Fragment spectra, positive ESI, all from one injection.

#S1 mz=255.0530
81.034[100] = C5H5O+
99.044[64] = C5H7O2+
117.055[23] = C5H9O3+
237.043[22] = C8H13O6S+ (H2O lost)
255.053[15] = C8H15O7S+ (precursor)
120.995[15] = C3H5O3S+
219.032[8] = C8H11O5S+ (2 H2O lost)
71.049[5] = C4H7O+
236.941[5]
131.016[5] = C5H7O2S+
-> Best ion formula, uncertain: C8H15O7S+. (p = 0.83). Elutes at 4.1 min.

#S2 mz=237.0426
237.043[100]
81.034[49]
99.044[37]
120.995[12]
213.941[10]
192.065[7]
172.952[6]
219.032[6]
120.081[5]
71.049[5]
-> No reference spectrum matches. Candidate ion formulas, none certain: C8H11ClFN2O3+, score 0.50; C8H13O6S+, score 0.44. The first would be C8H10ClFN2O3 as [M+H]+. If C8H11ClFN2O3+: main product ions: 120.081 C8H10N+, 99.044 C5H7O2+, 81.034 C5H5O+, 71.049 C4H7O+. Mass differences fit H2O to 219.032. Elutes at 4.1 min.

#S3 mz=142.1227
84.081[100] = C5H10N+ (C3H6O lost)
142.123[71] = C8H16NO+ (precursor)
113.964[20]
72.937[13]
131.974[13]
90.948[10]
96.081[9] = C6H10N+ (C2H6O lost)
124.112[9] = C8H14N+ (H2O lost)
81.070[8] = C6H9+ (C2H7NO lost)
125.060[7]
-> Ion C8H16NO+, likely [M+H]+ of C8H15NO; structure open. (p = 0.72). Elutes at 4.3 min.
Structure candidates for C8H15NO [M+H]+, most likely first: Hygrine, CC(=O)CC1CCCN1C, p=0.25; Pelletierine, CC(=O)CC1CCCCN1, p=0.10; none of these, p=0.65

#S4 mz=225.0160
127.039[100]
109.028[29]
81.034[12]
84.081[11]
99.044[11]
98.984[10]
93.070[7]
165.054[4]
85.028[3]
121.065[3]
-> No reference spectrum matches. No formula scored well. Mass differences fit H3PO4 to 127.039. Fragments with one fitting formula: 127.039 C6H7O3+, 99.044 C5H7O2+, 81.034 C5H5O+. Elutes at 4.3 min.

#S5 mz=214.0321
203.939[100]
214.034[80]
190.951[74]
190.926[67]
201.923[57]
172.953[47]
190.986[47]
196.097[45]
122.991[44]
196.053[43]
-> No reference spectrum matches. No formula scored well. Elutes at 4.7 min.

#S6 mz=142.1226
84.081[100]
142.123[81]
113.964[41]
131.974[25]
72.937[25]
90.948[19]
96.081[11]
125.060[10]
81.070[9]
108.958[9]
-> Ion C8H16NO+, likely [M+H]+ of C8H15NO; structure open. Elutes at 4.7 min.

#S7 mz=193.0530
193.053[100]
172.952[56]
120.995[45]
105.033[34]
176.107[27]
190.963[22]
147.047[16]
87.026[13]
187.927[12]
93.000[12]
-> Composition C7H13O4S+; not identified further. Another ion of the same compound would help confirm this. Elutes at 4.9 min.

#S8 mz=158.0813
112.076[100] = C6H10NO+ (CH2O2 lost)
87.044[49] = C4H7O2+ (C3H5NO lost)
125.003[48]
158.081[47] = C7H12NO3+ (precursor)
97.008[32]
146.961[28]
128.951[25]
84.081[22] = C5H10N+ (C2H2O3 lost)
140.071[19] = C7H10NO2+ (H2O lost)
72.045[19] = C3H6NO+ (C4H6O2 lost)
-> Composition C7H12NO3+; not identified further. This scan alone may not settle the call. (p = 0.96). Elutes at 4.9 min.

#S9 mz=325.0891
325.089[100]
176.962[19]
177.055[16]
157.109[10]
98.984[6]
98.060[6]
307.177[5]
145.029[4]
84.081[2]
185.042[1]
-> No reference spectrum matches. No formula scored well. Fragments with one fitting formula: 98.060 C5H8NO+, 84.081 C5H10N+. Elutes at 5.0 min.

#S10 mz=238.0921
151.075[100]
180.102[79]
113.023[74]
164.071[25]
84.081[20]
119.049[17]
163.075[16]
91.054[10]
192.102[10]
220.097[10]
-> Composition C8H16NO7+; not identified further. Another ion of the same compound would help confirm this. Much of the strong signal is not assigned to this ion. Elutes at 5.5 min.

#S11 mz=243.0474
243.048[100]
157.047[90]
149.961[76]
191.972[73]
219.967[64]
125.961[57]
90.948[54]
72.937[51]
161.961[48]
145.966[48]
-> Ion C8H12NaO7+, likely [M+Na]+ of C8H12O7; structure open. Much of the strong signal is not assigned to this ion. Elutes at 5.5 min.

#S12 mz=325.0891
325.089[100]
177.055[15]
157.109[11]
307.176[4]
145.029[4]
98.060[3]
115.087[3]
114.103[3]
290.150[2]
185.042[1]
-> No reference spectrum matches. Candidate ion formulas, none certain: C11H13N6O6+, score 0.18. Fragments with one fitting formula: 115.087 C5H11N2O+, 114.103 C5H12N3+, 98.060 C5H8NO+. Elutes at 5.5 min.

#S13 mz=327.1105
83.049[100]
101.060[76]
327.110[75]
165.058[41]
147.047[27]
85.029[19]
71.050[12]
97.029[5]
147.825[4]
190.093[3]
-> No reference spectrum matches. Candidate ion formulas, none certain: C12H23O8S+, score 0.19. Mass differences fit C6H10O5 to 165.058, C6H12O6 to 147.047. Fragments with one fitting formula: 101.060 C5H9O2+, 97.029 C5H5O2+, 85.029 C4H5O2+, 83.049 C5H7O+, 71.050 C4H7O+. Elutes at 5.9 min.

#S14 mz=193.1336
105.034[100] = C7H5O+ (C4H12N2 lost)
176.107[75] = C11H14NO+ (NH3 lost)
72.081[16] = C4H10N+
193.134[15] = C11H17N2O+ (precursor)
134.060[7] = C8H8NO+ (C3H9N lost)
95.049[4]
148.076[2]
129.019[2]
-> [M+H]+ of C11H16N2O; best candidate, uncertain: Aminobutyl benzamide, NCCCCNC(=O)c1ccccc1. (p = 0.68). Elutes at 6.2 min.
Structure candidates for C11H16N2O [M+H]+, most likely first: Aminobutyl benzamide, NCCCCNC(=O)c1ccccc1, p=0.68; none of these, p=0.32

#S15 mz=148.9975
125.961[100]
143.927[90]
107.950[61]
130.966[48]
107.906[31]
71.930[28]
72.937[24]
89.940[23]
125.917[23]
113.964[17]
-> Composition C2H7NaO4P+; not identified further. Another ion of the same compound would help confirm this. Much of the strong signal is not assigned to this ion. Elutes at 6.7 min.

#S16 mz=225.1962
84.081[100] = C5H10N+
196.932[17]
208.043[10]
194.155[7] = C12H20NO+ (CH5N lost)
172.953[4]
200.984[4]
225.196[4] = C13H25N2O+ (precursor)
149.006[2]
-> Ion C13H25N2O+, likely [M+H]+ of C13H24N2O; structure open. (p = 0.82). Elutes at 6.8 min.

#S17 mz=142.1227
84.081[100] = C5H10N+ (C3H6O lost)
142.123[88] = C8H16NO+ (precursor)
113.964[36]
131.974[25]
72.937[20]
90.948[19]
81.070[13] = C6H9+ (C2H7NO lost)
125.060[13]
124.112[12] = C8H14N+ (H2O lost)
96.081[12] = C6H10N+ (C2H6O lost)
-> Ion C8H16NO+, likely [M+H]+ of C8H15NO; structure open. (p = 0.72). Elutes at 6.9 min.
Structure candidates for C8H15NO [M+H]+, most likely first: Hygrine, CC(=O)CC1CCCN1C, p=0.13; Pelletierine, CC(=O)CC1CCCCN1, p=0.10; none of these, p=0.77

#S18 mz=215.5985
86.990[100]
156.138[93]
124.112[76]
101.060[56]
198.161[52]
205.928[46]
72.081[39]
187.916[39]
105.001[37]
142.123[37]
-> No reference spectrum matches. No formula scored well. Elutes at 7.3 min.

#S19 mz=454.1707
322.128[100] = C16H20NO6+
160.076[56] = C10H10NO+
454.170[26] = C21H28NO10+ (precursor)
142.065[15] = C10H8N+
73.029[12] = C3H5O2+
85.029[6] = C4H5O2+
70.065[6] = C4H8N+
144.081[5] = C10H10N+
143.073[4]
97.029[4]
-> Ion C21H28NO10+, likely [M+H]+ of C21H27NO10; structure open. (p = 0.85). Elutes at 7.3 min.

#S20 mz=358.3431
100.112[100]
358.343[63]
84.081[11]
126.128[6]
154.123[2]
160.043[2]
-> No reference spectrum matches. Candidate ion formulas, none certain: C20H44N3O2+, score 0.68. The first would be C20H43N3O2 as [M+H]+. If C20H44N3O2+: fragments: 126.128 C8H16N+, 100.112 C6H14N+, 84.081 C5H10N+. Elutes at 7.4 min.

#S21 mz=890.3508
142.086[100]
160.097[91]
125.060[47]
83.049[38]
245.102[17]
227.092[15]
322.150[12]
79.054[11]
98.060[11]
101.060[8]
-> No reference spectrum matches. No formula scored well. Fragments with one fitting formula: 160.097 C7H14NO3+, 142.086 C7H12NO2+, 125.060 C7H9O2+, 101.060 C5H9O2+, 98.060 C5H8NO+, 83.049 C5H7O+, 79.054 C6H7+. Elutes at 7.4 min.

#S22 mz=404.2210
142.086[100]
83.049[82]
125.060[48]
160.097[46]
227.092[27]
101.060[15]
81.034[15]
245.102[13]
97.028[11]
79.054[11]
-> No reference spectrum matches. Candidate ion formulas, none certain: C18H34N3O5S+, score 0.16. Fragments with one fitting formula: 160.097 C7H14NO3+, 142.086 C7H12NO2+, 125.060 C7H9O2+, 101.060 C5H9O2+, 97.028 C5H5O2+, 83.049 C5H7O+, 81.034 C5H5O+, 79.054 C6H7+. Elutes at 7.5 min.

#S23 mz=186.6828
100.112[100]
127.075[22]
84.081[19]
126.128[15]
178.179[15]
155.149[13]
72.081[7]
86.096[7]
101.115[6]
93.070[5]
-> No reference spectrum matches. No formula scored well. Elutes at 7.5 min.

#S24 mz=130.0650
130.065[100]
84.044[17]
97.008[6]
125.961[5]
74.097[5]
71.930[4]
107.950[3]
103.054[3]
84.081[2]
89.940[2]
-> Composition C9H8N+; not identified further. This scan alone may not settle the call. Elutes at 7.6 min.

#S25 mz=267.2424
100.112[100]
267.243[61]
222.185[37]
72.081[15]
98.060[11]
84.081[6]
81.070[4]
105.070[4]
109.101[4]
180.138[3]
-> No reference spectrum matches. Candidate ion formulas, none certain: C16H31N2O+, score 0.49. Mass differences fit C2H7N to 222.185. Fragments with one fitting formula: 100.112 C6H14N+, 98.060 C5H8NO+, 84.081 C5H10N+, 72.081 C4H10N+. Elutes at 7.6 min.

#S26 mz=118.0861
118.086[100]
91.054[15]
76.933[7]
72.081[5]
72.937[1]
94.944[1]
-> Composition C5H12NO2+; not identified further. Elutes at 7.6 min.

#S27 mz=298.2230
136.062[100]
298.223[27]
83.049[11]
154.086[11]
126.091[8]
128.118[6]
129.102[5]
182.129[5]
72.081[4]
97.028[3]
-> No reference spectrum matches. Candidate ion formulas, none certain: C14H28N5O2+, score 0.78. The first would be C14H27N5O2 as [M+H]+. If C14H28N5O2+: main product ions: 182.129 C9H16N3O+, 154.086 C8H12NO2+, 136.062 C5H6N5+, 129.102 C6H13N2O+, 128.118 C6H14N3+, 126.091 C7H12NO+, 83.049 C5H7O+, 72.081 C4H10N+. Elutes at 7.6 min.

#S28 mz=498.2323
84.081[100]
498.234[16] = C24H36NO10+ (precursor)
288.144[13] = C13H22NO6+
368.131[9]
144.102[9]
177.055[6] = C10H9O3+
149.074[6]
161.060[4]
142.086[4]
102.037[3]
-> Best ion formula, uncertain: C24H36NO10+. This scan alone may not settle the call. (p = 0.90). Elutes at 7.6 min.

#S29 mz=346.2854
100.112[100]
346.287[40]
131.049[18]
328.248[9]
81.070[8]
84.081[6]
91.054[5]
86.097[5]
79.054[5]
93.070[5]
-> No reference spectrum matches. Candidate ion formulas, none certain: C21H36N3O+, score 0.34. Fragments with one fitting formula: 100.112 C6H14N+, 91.054 C7H7+, 86.097 C5H12N+, 84.081 C5H10N+, 81.070 C6H9+. Elutes at 7.6 min.

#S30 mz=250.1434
84.081[100] = C5H10N+
136.062[22]
191.070[7] = C11H11O3+ (C3H9N lost)
250.145[6] = C14H20NO3+ (precursor)
147.080[4] = C10H11O+
145.065[4]
140.107[4]
119.085[4]
186.022[3]
72.081[3]
-> Best ion formula, uncertain: C14H20NO3+. (p = 0.75). Elutes at 7.7 min.

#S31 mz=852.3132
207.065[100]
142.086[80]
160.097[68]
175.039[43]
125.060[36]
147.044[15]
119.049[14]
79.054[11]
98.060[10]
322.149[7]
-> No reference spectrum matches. No formula scored well. Fragments with one fitting formula: 160.097 C7H14NO3+, 142.086 C7H12NO2+, 125.060 C7H9O2+, 98.060 C5H8NO+, 79.054 C6H7+. Elutes at 7.7 min.

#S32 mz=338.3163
100.112[100] = C6H14N+
338.316[49] = C20H40N3O+ (precursor)
177.055[16]
145.028[8]
126.128[4]
84.081[3]
95.086[3]
321.096[2]
81.034[2]
-> Ion C20H40N3O+, likely [M+H]+ of C20H39N3O; structure open. (p = 0.83). Elutes at 7.7 min.
Structure candidates for C20H39N3O [M+H]+, most likely first: CCCC=CC=CC(=O)N(CCCCN(C)C)CCCCN(C)C (in silico), p=0.16; none of these, p=0.84

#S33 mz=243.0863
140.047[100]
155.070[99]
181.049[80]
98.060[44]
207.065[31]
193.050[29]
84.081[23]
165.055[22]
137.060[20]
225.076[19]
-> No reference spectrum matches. No formula scored well. Mass differences fit H2O to 225.076, 2 H2O to 207.065. Fragments with one fitting formula: 155.070 C8H11O3+, 98.060 C5H8NO+, 84.081 C5H10N+. Commonly read as 84.081 (lysine or pipecolate immonium), though other structures fit. Elutes at 7.8 min.

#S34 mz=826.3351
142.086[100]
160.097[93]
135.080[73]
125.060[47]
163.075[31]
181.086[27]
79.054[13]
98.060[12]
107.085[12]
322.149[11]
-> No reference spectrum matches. No formula scored well. Fragments with one fitting formula: 160.097 C7H14NO3+, 142.086 C7H12NO2+, 135.080 C9H11O+, 125.060 C7H9O2+, 107.085 C8H11+, 98.060 C5H8NO+, 79.054 C6H7+. Elutes at 7.8 min.

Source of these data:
Organism or sample type: Solanum lycopersicum
MS platform: Q Exactive
Method: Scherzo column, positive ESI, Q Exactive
Extract: methanol-water (1:1)
Material: Roots
Data set: Tomato Endophyte Positive Mode
MassIVE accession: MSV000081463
